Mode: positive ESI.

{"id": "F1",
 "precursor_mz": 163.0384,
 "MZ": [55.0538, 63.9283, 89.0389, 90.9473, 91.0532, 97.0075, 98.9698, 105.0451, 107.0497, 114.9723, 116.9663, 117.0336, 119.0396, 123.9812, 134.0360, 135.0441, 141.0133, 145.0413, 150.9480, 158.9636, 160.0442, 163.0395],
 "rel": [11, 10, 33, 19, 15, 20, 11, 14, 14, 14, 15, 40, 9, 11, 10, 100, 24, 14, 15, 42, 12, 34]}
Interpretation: The ion is C9H7O3+. Eluted at 548 s.

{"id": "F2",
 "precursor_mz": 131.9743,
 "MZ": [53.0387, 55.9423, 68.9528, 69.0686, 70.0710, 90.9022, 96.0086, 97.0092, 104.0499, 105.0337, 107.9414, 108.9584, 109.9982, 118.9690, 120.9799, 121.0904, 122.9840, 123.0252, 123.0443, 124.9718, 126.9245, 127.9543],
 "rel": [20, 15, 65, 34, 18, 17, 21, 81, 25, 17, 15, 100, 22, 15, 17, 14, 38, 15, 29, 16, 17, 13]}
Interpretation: No formula scored well. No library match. Eluted at 551 s.

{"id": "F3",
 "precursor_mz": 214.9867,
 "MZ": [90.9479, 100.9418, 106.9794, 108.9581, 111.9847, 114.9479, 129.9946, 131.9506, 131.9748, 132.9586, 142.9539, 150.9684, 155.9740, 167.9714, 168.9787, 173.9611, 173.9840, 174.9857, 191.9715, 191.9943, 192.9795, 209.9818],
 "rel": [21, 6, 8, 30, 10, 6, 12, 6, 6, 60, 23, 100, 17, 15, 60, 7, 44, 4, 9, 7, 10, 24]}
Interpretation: Reads as inorganic or metal-containing ion. Estimated probability 0.80. Eluted at 552 s.

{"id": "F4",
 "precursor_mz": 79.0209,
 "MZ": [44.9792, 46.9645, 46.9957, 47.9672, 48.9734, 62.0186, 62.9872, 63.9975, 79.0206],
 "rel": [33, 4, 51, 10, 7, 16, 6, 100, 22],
 "ann": ["CHS+ loss of CH6O", "", "CH3S+ loss of CH4O", "", "HOS+ loss of C2H6", "", "", "", "precursor"]}
Interpretation: The ion is C2H7OS+. Estimated probability 0.93. Eluted at 552 s.

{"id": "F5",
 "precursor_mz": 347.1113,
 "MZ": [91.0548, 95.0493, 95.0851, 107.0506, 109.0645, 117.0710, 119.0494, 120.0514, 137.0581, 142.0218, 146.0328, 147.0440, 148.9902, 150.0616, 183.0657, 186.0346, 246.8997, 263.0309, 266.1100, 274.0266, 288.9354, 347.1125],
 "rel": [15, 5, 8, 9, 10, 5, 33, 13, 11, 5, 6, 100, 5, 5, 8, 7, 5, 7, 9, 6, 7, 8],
 "ann": ["C7H7+", "C6H7O+", "C7H11+", "", "C7H9O+", "", "C8H7O+", "", "", "", "", "C9H7O2+", "", "", "C9H11O4+ loss of C9H8O3", "", "", "", "", "", "", "precursor"]}
Interpretation: C18H19O7+; most likely C18H18O7 as [M+H]+. No structure assigned. Estimated probability 0.77. Eluted at 560 s.

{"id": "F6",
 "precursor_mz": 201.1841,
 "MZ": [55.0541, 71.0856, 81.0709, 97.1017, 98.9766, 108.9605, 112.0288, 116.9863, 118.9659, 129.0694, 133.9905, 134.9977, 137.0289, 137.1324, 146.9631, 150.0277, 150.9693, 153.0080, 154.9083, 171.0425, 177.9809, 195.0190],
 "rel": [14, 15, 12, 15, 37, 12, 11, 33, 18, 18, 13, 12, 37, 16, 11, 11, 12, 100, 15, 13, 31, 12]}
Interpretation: Ion formula probably C12H25O2+. Much of the strong signal is not assigned to this ion. Eluted at 564 s.

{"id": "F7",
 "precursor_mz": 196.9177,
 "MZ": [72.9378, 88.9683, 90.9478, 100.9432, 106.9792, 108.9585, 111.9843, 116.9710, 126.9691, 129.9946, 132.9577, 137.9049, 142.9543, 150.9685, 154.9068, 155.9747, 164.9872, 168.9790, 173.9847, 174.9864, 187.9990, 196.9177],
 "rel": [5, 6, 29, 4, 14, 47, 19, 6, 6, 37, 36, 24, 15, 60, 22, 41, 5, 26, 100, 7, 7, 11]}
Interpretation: Reads as inorganic or metal-containing ion. Estimated probability 0.80. Eluted at 565 s.

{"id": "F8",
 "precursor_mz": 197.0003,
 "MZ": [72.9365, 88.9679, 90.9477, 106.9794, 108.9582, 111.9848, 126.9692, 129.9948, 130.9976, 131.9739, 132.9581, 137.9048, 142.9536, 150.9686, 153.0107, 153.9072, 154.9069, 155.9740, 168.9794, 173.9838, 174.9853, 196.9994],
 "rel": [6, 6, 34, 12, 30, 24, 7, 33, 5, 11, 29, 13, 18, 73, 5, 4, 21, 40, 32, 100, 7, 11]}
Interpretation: Reads as inorganic or metal-containing ion. Estimated probability 0.80. Eluted at 569 s.

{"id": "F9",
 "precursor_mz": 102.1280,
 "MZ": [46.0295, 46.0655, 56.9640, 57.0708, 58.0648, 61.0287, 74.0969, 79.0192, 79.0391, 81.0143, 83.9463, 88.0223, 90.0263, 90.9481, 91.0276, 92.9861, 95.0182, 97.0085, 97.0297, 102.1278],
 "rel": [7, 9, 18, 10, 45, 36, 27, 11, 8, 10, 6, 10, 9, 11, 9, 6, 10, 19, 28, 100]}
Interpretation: Precursor loses C2H4 to 74.0969, C2H7N to 57.0708, C4H8 to 46.0655. Low-mass fragments fit 74.0969 C4H12N+, 58.0648 C3H8N+, 46.0655 C2H8N+. No formula scored well. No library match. Eluted at 574 s.

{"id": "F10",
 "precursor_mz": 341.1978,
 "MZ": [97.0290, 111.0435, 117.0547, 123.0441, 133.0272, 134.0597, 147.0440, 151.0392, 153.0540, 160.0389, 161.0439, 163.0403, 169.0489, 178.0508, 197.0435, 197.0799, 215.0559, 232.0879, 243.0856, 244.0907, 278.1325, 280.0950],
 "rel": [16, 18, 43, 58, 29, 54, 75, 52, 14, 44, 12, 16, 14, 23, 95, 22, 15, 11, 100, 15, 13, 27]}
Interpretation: Low-mass fragments fit 123.0441 C7H7O2+, 117.0547 C5H9O3+, 97.0290 C5H5O2+. No formula scored well. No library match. Eluted at 577 s.

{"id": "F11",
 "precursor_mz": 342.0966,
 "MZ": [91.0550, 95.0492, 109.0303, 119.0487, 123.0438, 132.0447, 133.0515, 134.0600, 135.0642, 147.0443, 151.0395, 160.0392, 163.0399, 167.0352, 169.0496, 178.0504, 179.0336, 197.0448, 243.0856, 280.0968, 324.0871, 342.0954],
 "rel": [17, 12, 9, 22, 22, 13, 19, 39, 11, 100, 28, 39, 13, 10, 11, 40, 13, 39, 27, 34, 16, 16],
 "ann": ["C7H7+", "C6H7O+", "", "C8H7O+", "C7H7O2+", "C8H6NO+", "C8H7NO+•", "C8H8NO+", "", "C9H7O2+ loss of C9H9NO4", "C8H7O3+ loss of C10H9NO3", "C9H6NO2+ loss of C9H10O4", "C9H7O3+ loss of C9H9NO3", "", "C8H9O4+ loss of C10H7NO2", "C9H8NO3+ loss of C9H8O3", "C9H7O4+ loss of C9H9NO2", "C9H9O5+ loss of C9H7NO", "", "C17H14NO3+ loss of CH2O3", "C18H14NO5+ loss of H2O", "precursor"]}
Interpretation: Ion formula probably C18H16NO6+. Estimated probability 0.87. Eluted at 579 s.

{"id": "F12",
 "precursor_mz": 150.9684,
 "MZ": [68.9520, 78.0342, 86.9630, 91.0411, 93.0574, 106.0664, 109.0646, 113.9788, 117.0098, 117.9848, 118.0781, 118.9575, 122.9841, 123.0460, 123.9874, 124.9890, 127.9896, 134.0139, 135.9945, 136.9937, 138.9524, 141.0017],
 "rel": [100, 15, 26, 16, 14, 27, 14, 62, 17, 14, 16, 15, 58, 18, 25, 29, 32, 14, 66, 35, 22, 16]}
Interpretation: No formula scored well. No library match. Eluted at 579 s.

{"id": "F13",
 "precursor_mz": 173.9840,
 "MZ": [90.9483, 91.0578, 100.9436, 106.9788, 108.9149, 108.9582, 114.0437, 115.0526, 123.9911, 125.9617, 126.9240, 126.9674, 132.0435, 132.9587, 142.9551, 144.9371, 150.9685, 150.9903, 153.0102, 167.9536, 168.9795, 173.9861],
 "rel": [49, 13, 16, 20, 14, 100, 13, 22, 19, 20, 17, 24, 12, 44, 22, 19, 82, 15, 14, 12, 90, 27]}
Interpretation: Reads as inorganic or metal-containing ion. Estimated probability 0.65. Eluted at 588 s.

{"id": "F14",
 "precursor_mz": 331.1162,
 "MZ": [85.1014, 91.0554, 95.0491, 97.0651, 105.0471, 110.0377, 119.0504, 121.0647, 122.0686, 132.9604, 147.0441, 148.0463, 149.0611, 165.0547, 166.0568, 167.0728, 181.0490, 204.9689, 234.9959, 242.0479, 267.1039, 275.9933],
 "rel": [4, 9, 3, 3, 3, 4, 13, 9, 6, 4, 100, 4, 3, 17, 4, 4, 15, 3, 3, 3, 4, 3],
 "ann": ["", "", "", "", "", "", "", "C8H9O+", "", "", "C9H7O2+ loss of C9H12O4", "", "", "C9H9O3+ loss of C9H10O3", "", "", "C9H9O4+ loss of C9H10O2", "", "", "", "", ""]}
Interpretation: C18H19O6+; most likely C18H18O6 as [M+H]+. No structure assigned. Estimated probability 0.77. Eluted at 589 s.

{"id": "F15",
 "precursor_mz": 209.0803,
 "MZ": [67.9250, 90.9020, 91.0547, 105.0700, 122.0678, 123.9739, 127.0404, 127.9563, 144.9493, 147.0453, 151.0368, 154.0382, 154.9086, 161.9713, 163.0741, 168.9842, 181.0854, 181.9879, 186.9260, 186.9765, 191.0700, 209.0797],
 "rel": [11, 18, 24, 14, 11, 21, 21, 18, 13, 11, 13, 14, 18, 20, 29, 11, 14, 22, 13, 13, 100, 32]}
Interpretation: The ion is C11H13O4+. Much of the strong signal is not assigned to this ion. Eluted at 593 s.

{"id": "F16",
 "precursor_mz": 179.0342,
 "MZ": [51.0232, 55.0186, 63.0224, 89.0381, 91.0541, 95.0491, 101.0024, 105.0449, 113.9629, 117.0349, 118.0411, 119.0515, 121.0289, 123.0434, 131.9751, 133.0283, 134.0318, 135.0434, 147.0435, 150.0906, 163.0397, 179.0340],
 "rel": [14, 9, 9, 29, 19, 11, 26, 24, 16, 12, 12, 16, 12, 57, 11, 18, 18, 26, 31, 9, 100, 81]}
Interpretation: Precursor loses CH2O2 to 133.0283. Low-mass fragments fit 105.0449 C6H5N2+, 91.0541 C7H7+, 89.0381 C7H5+, 63.0224 C5H3+, 51.0232 C4H3+. Often a marker: 91.0541 (benzyl or tropylium); isomers are possible. No formula scored well. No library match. Eluted at 597 s.

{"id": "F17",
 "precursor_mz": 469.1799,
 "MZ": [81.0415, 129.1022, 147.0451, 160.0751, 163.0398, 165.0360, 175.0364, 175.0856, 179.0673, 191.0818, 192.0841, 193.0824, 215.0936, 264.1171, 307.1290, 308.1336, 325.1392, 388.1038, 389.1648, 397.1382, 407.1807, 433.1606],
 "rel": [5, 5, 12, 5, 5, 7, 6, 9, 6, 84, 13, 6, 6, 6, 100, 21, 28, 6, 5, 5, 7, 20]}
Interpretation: Precursor loses 2 H2O to 433.1606, C6H10O5 to 307.1290. Low-mass fragments fit 129.1022 C6H13N2O+. No formula scored well. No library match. Eluted at 599 s.

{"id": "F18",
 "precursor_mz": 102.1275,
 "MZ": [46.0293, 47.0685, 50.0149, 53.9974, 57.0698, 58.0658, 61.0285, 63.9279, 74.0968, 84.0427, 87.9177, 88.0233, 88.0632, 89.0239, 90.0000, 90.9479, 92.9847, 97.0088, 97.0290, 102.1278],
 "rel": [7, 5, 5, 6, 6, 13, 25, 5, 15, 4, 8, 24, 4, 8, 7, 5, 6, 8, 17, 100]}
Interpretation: C6H16N+; most likely C6H15N as [M+H]+. No structure assigned. Eluted at 600 s.

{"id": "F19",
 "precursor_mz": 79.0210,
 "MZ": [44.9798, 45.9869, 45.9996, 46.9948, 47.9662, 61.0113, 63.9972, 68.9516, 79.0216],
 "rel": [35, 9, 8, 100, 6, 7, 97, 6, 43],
 "ann": ["CHS+ loss of CH6O", "", "", "CH3S+ loss of CH4O", "", "C2H5S+ loss of H2O", "", "", "precursor"]}
Interpretation: The ion is C2H7OS+. Estimated probability 0.93. Eluted at 602 s.

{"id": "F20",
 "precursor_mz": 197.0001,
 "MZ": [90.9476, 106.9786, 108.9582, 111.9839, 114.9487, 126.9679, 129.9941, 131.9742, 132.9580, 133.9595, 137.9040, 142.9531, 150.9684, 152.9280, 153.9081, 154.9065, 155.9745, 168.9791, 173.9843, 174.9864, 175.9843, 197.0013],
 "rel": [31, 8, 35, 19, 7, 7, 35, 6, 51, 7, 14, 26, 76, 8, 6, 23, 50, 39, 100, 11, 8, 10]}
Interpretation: Reads as inorganic or metal-containing ion. Estimated probability 0.80. Eluted at 603 s.

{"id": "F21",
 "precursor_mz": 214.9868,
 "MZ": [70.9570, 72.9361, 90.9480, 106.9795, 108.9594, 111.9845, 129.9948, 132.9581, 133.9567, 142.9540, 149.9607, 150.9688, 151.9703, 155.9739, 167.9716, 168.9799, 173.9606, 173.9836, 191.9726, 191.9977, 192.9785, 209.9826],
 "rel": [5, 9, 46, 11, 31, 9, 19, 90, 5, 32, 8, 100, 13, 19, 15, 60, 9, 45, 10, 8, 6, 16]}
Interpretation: Reads as inorganic or metal-containing ion. Estimated probability 0.80. Eluted at 607 s.

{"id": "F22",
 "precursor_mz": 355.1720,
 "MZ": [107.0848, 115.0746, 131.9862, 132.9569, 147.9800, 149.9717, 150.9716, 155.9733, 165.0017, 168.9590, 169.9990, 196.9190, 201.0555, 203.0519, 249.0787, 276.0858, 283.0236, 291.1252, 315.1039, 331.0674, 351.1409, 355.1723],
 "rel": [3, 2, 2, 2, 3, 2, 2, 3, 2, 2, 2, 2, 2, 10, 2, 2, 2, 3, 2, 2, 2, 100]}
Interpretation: The ion is C16H28NaO7+. Another ion of the same compound would help confirm this. Eluted at 612 s.

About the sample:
Organism or sample type: Stereospermum acuminatissimum
Study design: Dereplication of iridoid-type compounds in an extract of Stereospermum acuminatissimum using GNPS molecular networking.
Project: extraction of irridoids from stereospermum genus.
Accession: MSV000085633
